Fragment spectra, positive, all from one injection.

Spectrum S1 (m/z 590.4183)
449.3989 100 C29H53O3+ (C2H8NO4P lost)
129.0546 79 C6H9O3+
95.0856 44 C7H11+
357.3528 40 C26H45+
81.0701 36 C6H9+
97.0648 33 C6H9O+
67.0547 31 C5H7+
69.0703 29 C5H9+
133.1014 24 C10H13+
83.0858 21 C6H11+
450.4042 20
97.1014 20 C7H13+
109.1009 19 C8H13+
121.1015 19 C9H13+
91.0543 18 C7H7+
115.0757 17 C6H11O2+
93.0702 10 C7H9+
135.1167 9 C10H15+
57.0339 9 C3H5O+
57.0705 8 C4H9+
375.3635 8 C26H47O+
85.1012 7 C6H13+
71.0861 7 C5H11+
147.1174 7 C11H15+
111.1173 7 C8H15+
55.0547 6 C4H7+
119.0860 6 C9H11+
107.0856 6 C8H11+
Which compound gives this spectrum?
Ion formula probably C31H61NO7P+. Likely class: Glycerophospholipids. RT = 313 s

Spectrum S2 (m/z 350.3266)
89.0598 100
151.0966 94 C6H15O4+ (C13H29N lost)
80.9480 33
73.0287 31 C3H5O2+
57.0704 30 C4H9+
133.0860 27
95.0855 27 C7H11+
81.0700 20 C6H9+
67.0547 11 C5H7+
71.0858 11 C5H11+
85.1013 10 C6H13+
121.1013 8 C9H13+
109.1018 6 C8H13+
82.9452 6
280.2373 6
333.3004 6 C19H41O4+ (NH3 lost)
93.0706 5 C7H9+
328.9064 5
260.1163 5
123.1173 5 C9H15+
329.2524 5
114.1131 5
121.0894 5
Best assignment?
Ion C19H44NO4+, likely [M+NH4]+ of C19H40O4; structure open. Likely class: Organooxygen compounds. A better scan would help confirm this. RT = 315 s.
Ranked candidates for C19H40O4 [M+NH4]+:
2-[2-(2-tridecoxyethoxy)ethoxy]ethanol, CCCCCCCCCCCCCOCCOCCOCCO, p=40%
2-[2-(2-tridecan-2-yloxyethoxy)ethoxy]ethanol, CCCCCCCCCCCC(C)OCCOCCOCCO, p=5%
2-[2-[2-(11-methyldodecoxy)ethoxy]ethoxy]ethanol, CC(C)CCCCCCCCCCOCCOCCOCCO, p=3%
none of these, p=52%

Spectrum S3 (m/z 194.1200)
194.1175 100 C11H16NO2+ (precursor)
135.0441 49 C8H7O2+ (C3H9N lost)
58.0656 14 C3H8N+ (C8H8O2 lost)
89.0598 6
107.0492 3 C7H7O+ (C4H9NO lost)
149.0599 1
152.1182 1
135.0916 1
167.0699 1
136.0475 1
133.0861 1
111.9682 1
87.0441 1
152.0822 1
Identity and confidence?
Ion C11H16NO2+, likely [M+H]+ of C11H15NO2; structure open. RT = 313 s.
Ranked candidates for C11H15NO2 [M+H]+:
Butyl 4-aminobenzoate, CCCCOC(=O)c1ccc(N)cc1, p=20%
pentyl pyridine-4-carboxylate, CCCCCOC(=O)c1ccncc1, p=4%
none of these, p=76%

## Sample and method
Source given for the study: environmental samples
Mass spectrometer: Q Exactive
Preparation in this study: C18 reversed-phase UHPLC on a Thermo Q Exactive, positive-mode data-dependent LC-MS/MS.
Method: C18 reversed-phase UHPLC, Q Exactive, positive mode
Study: EMP 500 Metabolomics
